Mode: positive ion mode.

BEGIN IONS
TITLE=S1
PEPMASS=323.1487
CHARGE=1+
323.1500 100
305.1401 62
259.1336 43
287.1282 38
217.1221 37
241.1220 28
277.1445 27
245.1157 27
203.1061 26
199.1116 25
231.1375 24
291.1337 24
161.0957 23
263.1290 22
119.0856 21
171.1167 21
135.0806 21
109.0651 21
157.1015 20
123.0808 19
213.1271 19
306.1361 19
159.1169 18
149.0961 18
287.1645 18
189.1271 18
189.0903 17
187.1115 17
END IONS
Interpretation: Ion C17H23O6+, likely [M+H]+ of C17H22O6; structure open. It comes off at 5.0 min.
Annotated peaks: 109.0651 = C7H9O+ | 119.0856 = C9H11+ | 157.1015 = C12H13+ (loss of C5H10O6) | 159.1169 = C12H15+ (loss of C5H8O6) | 171.1167 = C13H15+ (loss of C4H8O6) | 187.1115 = C13H15O+ (loss of C4H8O5) | 189.0903 = C12H13O2+ (loss of C5H10O4) | 189.1271 = C13H17O+ (loss of C4H6O5) | 199.1116 = C14H15O+ (loss of C3H8O5) | 203.1061 = C13H15O2+ (loss of C4H8O4) | 213.1271 = C15H17O+ (loss of C2H6O5) | 217.1221 = C14H17O2+ (loss of C3H6O4) | 231.1375 = C15H19O2+ (loss of C2H4O4) | 241.1220 = C16H17O2+ (loss of CH6O4) | 259.1336 = C16H19O3+ (loss of CH2O2 + H2O) | 287.1282 = C17H19O4+ (loss of 2 H2O) | 323.1500 = C17H23O6+ (precursor)

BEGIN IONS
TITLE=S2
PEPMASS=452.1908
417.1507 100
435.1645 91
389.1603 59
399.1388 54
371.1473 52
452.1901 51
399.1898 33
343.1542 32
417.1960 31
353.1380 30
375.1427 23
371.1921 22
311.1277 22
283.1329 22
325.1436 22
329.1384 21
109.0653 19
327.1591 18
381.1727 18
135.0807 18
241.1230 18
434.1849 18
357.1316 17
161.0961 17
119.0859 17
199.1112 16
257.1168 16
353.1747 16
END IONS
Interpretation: The ion is C22H30NO9+. It comes off at 5.1 min.
Annotated peaks: 109.0653 = C7H9O+ | 119.0859 = C9H11+ | 199.1112 = C14H15O+ | 241.1230 = C16H17O2+ | 257.1168 = C16H17O3+ (loss of C6H13NO6) | 283.1329 = C18H19O3+ (loss of C4H11NO6) | 311.1277 = C19H19O4+ (loss of C3H11NO5) | 325.1436 = C20H21O4+ (loss of C2H9NO5) | 327.1591 = C20H23O4+ (loss of C2H7NO5) | 329.1384 = C19H21O5+ (loss of C3H9NO4) | 343.1542 = C20H23O5+ (loss of C2H7NO4) | 353.1380 = C21H21O5+ (loss of CH9NO4) | 389.1603 = C21H25O7+ (loss of CH5NO2) | 399.1898 = C19H29NO8+• | 435.1645 = C22H27O9+ (loss of NH3) | 452.1901 = C22H30NO9+ (precursor)

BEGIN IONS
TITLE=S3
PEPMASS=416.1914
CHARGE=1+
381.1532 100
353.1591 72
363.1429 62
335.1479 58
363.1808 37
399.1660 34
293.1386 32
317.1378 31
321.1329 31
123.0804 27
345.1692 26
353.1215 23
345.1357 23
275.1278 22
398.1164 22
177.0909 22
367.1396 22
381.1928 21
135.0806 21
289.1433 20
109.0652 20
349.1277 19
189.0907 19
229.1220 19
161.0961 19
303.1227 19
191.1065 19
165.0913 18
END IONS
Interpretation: Ion C19H30NO9+, likely [M+NH4]+ of C19H26O9; structure open. It comes off at 5.1 min.
Annotated peaks: 109.0652 = C7H9O+ | 165.0913 = C10H13O2+ | 177.0909 = C11H13O2+ | 189.0907 = C12H13O2+ | 191.1065 = C12H15O2+ | 275.1278 = C16H19O4+ (loss of C3H11NO5) | 289.1433 = C17H21O4+ (loss of C2H9NO5) | 293.1386 = C16H21O5+ (loss of C3H9NO4) | 303.1227 = C17H19O5+ (loss of C2H11NO4) | 317.1378 = C18H21O5+ (loss of CH9NO4) | 321.1329 = C17H21O6+ (loss of C2H9NO3) | 349.1277 = C18H21O7+ (loss of CH9NO2) | 353.1591 = C18H25O7+ (loss of CH5NO2) | 363.1429 = C19H23O7+ (loss of 2 H2O + NH3) | 367.1396 = C18H23O8+ (loss of CH7NO) | 399.1660 = C19H27O9+ (loss of NH3)

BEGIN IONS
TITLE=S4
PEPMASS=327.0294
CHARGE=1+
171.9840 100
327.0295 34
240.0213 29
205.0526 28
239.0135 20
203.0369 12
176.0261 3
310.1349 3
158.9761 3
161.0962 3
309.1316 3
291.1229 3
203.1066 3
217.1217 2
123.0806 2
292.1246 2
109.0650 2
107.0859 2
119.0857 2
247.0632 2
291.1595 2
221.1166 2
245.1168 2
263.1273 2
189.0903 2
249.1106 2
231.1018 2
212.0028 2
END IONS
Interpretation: Ion C14H13Cl2N2O3+, likely [M+H]+ of C14H12Cl2N2O3; structure open. It comes off at 5.1 min.
Annotated peaks: 171.9840 = C8H6Cl2+• | 203.0369 = C11H8ClN2+ (loss of C3H5ClO3) | 205.0526 = C11H10ClN2+ (loss of C3H3ClO3) | 239.0135 = C11H9Cl2N2+ (loss of C3H4O3) | 240.0213 = C14H7ClNO+ (loss of H6ClNO2) | 327.0295 = C14H13Cl2N2O3+ (precursor)

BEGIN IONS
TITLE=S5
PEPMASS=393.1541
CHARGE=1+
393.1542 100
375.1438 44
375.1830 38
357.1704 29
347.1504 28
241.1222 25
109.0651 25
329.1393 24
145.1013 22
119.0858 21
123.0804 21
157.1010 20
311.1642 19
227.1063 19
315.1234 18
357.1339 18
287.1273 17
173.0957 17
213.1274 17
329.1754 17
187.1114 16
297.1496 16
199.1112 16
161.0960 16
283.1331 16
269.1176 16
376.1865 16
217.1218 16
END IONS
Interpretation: Ion C20H25O8+, likely [M+H]+ of C20H24O8; structure open. It comes off at 5.2 min.
Annotated peaks: 109.0651 = C7H9O+ | 119.0858 = C9H11+ | 157.1010 = C12H13+ | 187.1114 = C13H15O+ | 199.1112 = C14H15O+ (loss of C6H10O7) | 213.1274 = C15H17O+ (loss of C5H8O7) | 217.1218 = C14H17O2+ (loss of C6H8O6) | 227.1063 = C15H15O2+ (loss of C5H10O6) | 241.1222 = C16H17O2+ (loss of C4H8O6) | 269.1176 = C17H17O3+ (loss of C3H8O5) | 283.1331 = C18H19O3+ (loss of C2H6O5) | 287.1273 = C17H19O4+ (loss of C3H6O4) | 297.1496 = C19H21O3+ (loss of CH4O5) | 315.1234 = C18H19O5+ (loss of C2H6O3) | 329.1393 = C19H21O5+ (loss of CH2O2 + H2O) | 357.1339 = C20H21O6+ (loss of 2 H2O) | 375.1438 = C20H23O7+ (loss of H2O) | 393.1542 = C20H25O8+ (precursor)

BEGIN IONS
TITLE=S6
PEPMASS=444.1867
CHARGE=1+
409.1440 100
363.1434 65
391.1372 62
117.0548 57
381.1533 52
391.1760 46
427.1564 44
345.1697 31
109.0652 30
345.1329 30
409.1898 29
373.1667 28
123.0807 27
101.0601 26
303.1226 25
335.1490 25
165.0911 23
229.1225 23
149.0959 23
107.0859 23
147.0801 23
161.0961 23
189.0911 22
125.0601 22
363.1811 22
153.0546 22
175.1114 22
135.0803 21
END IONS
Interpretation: Reads as metal adduct ion. It comes off at 5.2 min.

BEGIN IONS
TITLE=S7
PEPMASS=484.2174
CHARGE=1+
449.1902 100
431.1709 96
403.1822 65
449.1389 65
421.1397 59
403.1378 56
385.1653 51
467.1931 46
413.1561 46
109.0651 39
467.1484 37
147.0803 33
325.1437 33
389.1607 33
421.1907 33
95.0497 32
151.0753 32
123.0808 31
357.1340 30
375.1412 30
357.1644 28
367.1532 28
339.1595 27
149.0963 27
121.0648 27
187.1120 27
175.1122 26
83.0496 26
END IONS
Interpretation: Ion C23H34NO10+, likely [M+NH4]+ of C23H30O10; structure open. It comes off at 5.2 min.
Annotated peaks: 83.0496 = C5H7O+ | 95.0497 = C6H7O+ | 109.0651 = C7H9O+ | 121.0648 = C8H9O+ | 147.0803 = C10H11O+ | 151.0753 = C9H11O2+ | 175.1122 = C12H15O+ | 187.1120 = C13H15O+ | 325.1437 = C20H21O4+ (loss of C3H13NO6) | 339.1595 = C21H23O4+ (loss of C2H11NO6) | 357.1340 = C20H21O6+ (loss of C3H13NO4) | 367.1532 = C22H23O5+ (loss of CH11NO5) | 385.1653 = C22H25O6+ (loss of CH9NO4) | 389.1607 = C21H25O7+ (loss of C2H9NO3) | 403.1378 = C21H23O8+ (loss of C2H11NO2) | 431.1709 = C23H27O8+ (loss of 2 H2O + NH3)

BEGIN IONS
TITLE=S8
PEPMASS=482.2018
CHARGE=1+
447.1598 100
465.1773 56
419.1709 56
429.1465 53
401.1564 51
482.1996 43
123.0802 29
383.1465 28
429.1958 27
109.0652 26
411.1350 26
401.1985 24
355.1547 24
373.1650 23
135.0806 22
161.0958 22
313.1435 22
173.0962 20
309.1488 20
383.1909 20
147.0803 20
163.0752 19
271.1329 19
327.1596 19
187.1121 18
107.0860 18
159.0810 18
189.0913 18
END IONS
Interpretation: Ion C23H32NO10+, likely [M+NH4]+ of C23H28O10; structure open. It comes off at 5.2 min.
Annotated peaks: 107.0860 = C8H11+ | 109.0652 = C7H9O+ | 147.0803 = C10H11O+ | 159.0810 = C11H11O+ | 163.0752 = C10H11O2+ | 187.1121 = C13H15O+ | 189.0913 = C12H13O2+ | 271.1329 = C17H19O3+ | 309.1488 = C20H21O3+ (loss of C3H11NO7) | 313.1435 = C19H21O4+ (loss of C4H11NO6) | 327.1596 = C20H23O4+ (loss of C3H9NO6) | 355.1547 = C21H23O5+ (loss of C2H9NO5) | 373.1650 = C21H25O6+ (loss of C2H7NO4) | 419.1709 = C22H27O8+ (loss of CH5NO2) | 482.1996 = C23H32NO10+ (precursor)

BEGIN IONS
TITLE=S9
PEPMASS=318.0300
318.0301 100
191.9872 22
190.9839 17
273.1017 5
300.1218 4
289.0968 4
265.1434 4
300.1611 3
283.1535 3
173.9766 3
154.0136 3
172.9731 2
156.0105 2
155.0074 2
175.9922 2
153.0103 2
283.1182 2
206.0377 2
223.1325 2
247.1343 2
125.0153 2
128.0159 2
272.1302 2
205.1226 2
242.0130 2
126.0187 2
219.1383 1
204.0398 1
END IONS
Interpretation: No confident formula. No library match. It comes off at 5.4 min.

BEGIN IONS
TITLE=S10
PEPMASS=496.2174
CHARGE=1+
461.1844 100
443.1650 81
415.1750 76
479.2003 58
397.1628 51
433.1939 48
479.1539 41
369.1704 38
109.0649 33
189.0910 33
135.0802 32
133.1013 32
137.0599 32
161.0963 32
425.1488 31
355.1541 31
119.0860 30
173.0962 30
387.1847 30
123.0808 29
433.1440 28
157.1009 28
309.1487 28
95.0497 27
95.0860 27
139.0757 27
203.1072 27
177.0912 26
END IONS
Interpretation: Best ion formula, uncertain: C24H34NO10+. It comes off at 5.5 min.
Annotated peaks: 95.0497 = C6H7O+ | 95.0860 = C7H11+ | 109.0649 = C7H9O+ | 119.0860 = C9H11+ | 137.0599 = C8H9O2+ | 139.0757 = C8H11O2+ | 157.1009 = C12H13+ | 177.0912 = C11H13O2+ | 189.0910 = C12H13O2+ | 203.1072 = C13H15O2+ | 355.1541 = C21H23O5+ (loss of C3H11NO5) | 369.1704 = C22H25O5+ (loss of C2H9NO5) | 415.1750 = C23H27O7+ (loss of CH7NO3) | 433.1939 = C19H31NO10+•

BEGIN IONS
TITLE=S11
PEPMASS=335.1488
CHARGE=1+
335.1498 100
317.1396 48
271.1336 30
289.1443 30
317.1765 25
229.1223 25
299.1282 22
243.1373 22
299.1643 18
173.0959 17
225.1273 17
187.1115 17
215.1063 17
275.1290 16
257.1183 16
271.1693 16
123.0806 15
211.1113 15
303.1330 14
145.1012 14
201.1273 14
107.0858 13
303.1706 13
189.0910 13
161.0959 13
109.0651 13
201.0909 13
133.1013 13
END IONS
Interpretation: Ion C18H23O6+, likely [M+H]+ of C18H22O6; structure open. It comes off at 5.5 min.
Annotated peaks: 107.0858 = C8H11+ | 109.0651 = C7H9O+ | 187.1115 = C13H15O+ (loss of C5H8O5) | 189.0910 = C12H13O2+ (loss of C6H10O4) | 201.0909 = C13H13O2+ (loss of C5H10O4) | 201.1273 = C14H17O+ (loss of C4H6O5) | 211.1113 = C15H15O+ (loss of C3H8O5) | 215.1063 = C14H15O2+ (loss of C4H8O4) | 225.1273 = C16H17O+ (loss of C2H6O5) | 229.1223 = C15H17O2+ (loss of C3H6O4) | 243.1373 = C16H19O2+ (loss of C2H4O4) | 271.1336 = C17H19O3+ (loss of CH2O2 + H2O) | 289.1443 = C17H21O4+ (loss of CH2O2) | 299.1282 = C18H19O4+ (loss of 2 H2O) | 335.1498 = C18H23O6+ (precursor)

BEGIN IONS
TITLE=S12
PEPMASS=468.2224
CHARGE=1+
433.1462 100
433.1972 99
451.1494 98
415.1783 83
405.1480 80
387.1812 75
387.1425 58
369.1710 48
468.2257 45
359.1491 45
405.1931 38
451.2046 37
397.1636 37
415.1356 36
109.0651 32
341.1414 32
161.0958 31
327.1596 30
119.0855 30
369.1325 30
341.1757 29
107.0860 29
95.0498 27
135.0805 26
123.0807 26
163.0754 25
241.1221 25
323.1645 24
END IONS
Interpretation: Ion C23H34NO9+, likely [M+NH4]+ of C23H30O9; structure open. It comes off at 5.5 min.

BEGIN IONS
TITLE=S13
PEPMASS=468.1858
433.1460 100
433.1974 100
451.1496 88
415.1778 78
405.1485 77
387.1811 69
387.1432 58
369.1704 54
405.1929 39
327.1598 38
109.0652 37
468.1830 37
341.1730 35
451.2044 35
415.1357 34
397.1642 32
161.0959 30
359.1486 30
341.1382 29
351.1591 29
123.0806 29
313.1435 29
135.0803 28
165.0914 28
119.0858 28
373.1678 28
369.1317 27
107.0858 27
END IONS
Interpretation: Ion C22H30NO10+, likely [M+NH4]+ of C22H26O10; structure open. It comes off at 5.5 min.

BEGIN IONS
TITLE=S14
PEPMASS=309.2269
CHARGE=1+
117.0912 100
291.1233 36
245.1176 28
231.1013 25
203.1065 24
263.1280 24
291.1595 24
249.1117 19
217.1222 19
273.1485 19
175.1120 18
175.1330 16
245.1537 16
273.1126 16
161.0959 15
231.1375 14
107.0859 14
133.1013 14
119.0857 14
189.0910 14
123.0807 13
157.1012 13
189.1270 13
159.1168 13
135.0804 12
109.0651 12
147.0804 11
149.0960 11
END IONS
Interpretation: Ion C15H33O6+, likely [M+H]+ of C15H32O6; structure open. It comes off at 5.6 min.

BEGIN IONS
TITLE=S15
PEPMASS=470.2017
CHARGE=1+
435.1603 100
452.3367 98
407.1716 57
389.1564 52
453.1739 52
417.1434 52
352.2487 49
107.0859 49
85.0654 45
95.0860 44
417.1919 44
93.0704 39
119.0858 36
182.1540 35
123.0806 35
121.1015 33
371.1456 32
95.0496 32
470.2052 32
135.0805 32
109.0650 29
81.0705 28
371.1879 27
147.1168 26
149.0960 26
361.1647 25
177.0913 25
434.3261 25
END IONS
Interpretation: Best ion formula, uncertain: C22H32NO10+. It comes off at 5.6 min.
Annotated peaks: 81.0705 = C6H9+ | 85.0654 = C5H9O+ | 93.0704 = C7H9+ | 95.0496 = C6H7O+ | 95.0860 = C7H11+ | 107.0859 = C8H11+ | 109.0650 = C7H9O+ | 119.0858 = C9H11+ | 147.1168 = C11H15+ | 177.0913 = C11H13O2+ | 182.1540 = C11H20NO+ | 361.1647 = C20H25O6+ (loss of C2H7NO4) | 470.2052 = C22H32NO10+ (precursor)

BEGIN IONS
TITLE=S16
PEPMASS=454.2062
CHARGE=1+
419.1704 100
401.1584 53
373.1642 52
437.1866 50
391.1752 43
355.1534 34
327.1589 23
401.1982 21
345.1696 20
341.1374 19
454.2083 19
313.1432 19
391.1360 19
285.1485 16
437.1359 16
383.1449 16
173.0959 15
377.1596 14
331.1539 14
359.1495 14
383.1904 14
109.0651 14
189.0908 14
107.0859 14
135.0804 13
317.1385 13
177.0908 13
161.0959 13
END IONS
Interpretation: Ion C22H32NO9+, likely [M+NH4]+ of C22H28O9; structure open. This scan alone may not settle the call. It comes off at 5.6 min.
Annotated peaks: 107.0859 = C8H11+ | 109.0651 = C7H9O+ | 177.0908 = C11H13O2+ | 189.0908 = C12H13O2+ | 285.1485 = C18H21O3+ (loss of C4H11NO6) | 313.1432 = C19H21O4+ (loss of C3H11NO5) | 317.1385 = C18H21O5+ (loss of C4H11NO4) | 327.1589 = C20H23O4+ (loss of C2H9NO5) | 331.1539 = C19H23O5+ (loss of C3H9NO4) | 341.1374 = C20H21O5+ (loss of C2H11NO4) | 345.1696 = C20H25O5+ (loss of C2H7NO4) | 355.1534 = C21H23O5+ (loss of CH9NO4) | 359.1495 = C20H23O6+ (loss of C2H9NO3) | 373.1642 = C21H25O6+ (loss of CH7NO3) | 377.1596 = C20H25O7+ (loss of C2H7NO2) | 391.1752 = C21H27O7+ (loss of CH5NO2) | 401.1584 = C22H25O7+ (loss of 2 H2O + NH3) | 419.1704 = C22H27O8+ (loss of H2O + NH3) | 454.2083 = C22H32NO9+ (precursor)

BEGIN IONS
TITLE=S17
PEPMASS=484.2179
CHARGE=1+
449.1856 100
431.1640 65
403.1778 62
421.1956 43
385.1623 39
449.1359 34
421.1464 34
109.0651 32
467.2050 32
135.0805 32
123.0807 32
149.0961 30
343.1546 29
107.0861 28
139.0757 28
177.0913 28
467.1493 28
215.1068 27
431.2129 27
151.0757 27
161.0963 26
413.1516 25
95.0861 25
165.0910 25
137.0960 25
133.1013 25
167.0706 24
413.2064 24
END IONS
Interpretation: The ion is C23H34NO10+. It comes off at 5.7 min.
Annotated peaks: 95.0861 = C7H11+ | 107.0861 = C8H11+ | 109.0651 = C7H9O+ | 137.0960 = C9H13O+ | 139.0757 = C8H11O2+ | 151.0757 = C9H11O2+ | 165.0910 = C10H13O2+ | 167.0706 = C9H11O3+ | 177.0913 = C11H13O2+ | 215.1068 = C14H15O2+ | 343.1546 = C20H23O5+ (loss of C3H11NO5) | 421.1956 = C18H31NO10+•

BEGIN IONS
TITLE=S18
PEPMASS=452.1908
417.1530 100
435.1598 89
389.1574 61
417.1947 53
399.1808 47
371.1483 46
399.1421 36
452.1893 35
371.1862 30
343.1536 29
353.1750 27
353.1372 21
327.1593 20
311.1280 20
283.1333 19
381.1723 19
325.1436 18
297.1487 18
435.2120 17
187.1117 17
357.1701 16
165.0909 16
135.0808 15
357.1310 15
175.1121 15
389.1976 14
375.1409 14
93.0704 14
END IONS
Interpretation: Best ion formula, uncertain: C22H30NO9+. This ion alone may not settle the call. It comes off at 5.7 min.

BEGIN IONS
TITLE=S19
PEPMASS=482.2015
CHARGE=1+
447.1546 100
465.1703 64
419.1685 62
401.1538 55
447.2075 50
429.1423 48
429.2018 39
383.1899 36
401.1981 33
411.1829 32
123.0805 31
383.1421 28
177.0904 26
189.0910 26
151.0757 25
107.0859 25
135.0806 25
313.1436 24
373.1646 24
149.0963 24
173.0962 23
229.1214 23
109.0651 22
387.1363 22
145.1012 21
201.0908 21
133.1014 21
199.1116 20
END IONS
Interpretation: Ion C23H32NO10+, likely [M+NH4]+ of C23H28O10; structure open. It comes off at 5.7 min.
Annotated peaks: 107.0859 = C8H11+ | 109.0651 = C7H9O+ | 151.0757 = C9H11O2+ | 177.0904 = C11H13O2+ | 189.0910 = C12H13O2+ | 199.1116 = C14H15O+ | 201.0908 = C13H13O2+ | 229.1214 = C15H17O2+ | 313.1436 = C19H21O4+ (loss of C4H11NO6) | 373.1646 = C21H25O6+ (loss of C2H7NO4)

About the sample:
Source given for the study: environmental samples
Acquired on: Q Exactive
Preparation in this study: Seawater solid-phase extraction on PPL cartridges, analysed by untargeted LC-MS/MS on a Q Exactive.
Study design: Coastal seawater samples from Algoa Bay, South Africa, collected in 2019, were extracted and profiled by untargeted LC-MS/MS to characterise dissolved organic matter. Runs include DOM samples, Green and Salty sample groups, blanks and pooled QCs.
Material: coastal sea water DOM
Extract: PPL solid-phase extraction
Project: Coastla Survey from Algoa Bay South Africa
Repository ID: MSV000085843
